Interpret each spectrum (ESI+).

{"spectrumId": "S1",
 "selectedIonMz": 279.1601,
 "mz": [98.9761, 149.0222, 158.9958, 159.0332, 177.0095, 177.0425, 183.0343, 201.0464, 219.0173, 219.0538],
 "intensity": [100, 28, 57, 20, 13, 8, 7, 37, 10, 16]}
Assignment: Probably not a sample metabolite as such: calcium adduct ion, CaC10H27N2O4+. Estimated probability 0.73. Eluted at 205 s.

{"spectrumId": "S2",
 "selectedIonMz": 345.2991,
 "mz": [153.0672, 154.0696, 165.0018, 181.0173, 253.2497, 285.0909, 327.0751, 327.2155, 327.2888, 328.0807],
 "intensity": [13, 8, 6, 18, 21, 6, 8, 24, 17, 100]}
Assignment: The ion is C20H41O4+. This scan alone may not settle the call. Much of the strong signal is not assigned to this ion. Eluted at 187 s.

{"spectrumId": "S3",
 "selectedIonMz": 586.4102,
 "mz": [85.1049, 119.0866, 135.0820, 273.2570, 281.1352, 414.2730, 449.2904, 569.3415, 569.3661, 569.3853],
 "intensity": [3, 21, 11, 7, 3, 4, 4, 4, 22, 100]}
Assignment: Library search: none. No confident formula. Neutral losses: NH3 to 569.3853. Low-mass fragments fit 119.0866 C9H11+. Eluted at 211 s.

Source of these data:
Source: Homo sapiens
Study design: Plasma lipidomics of patients with metabolic syndrome across several clinic visits, compared with control subjects. Pooled plasma, experiment pools and lipid standards serve as quality controls.
Material: plasma
Time: visit 1
Clinical group: metabolic syndrome
Study: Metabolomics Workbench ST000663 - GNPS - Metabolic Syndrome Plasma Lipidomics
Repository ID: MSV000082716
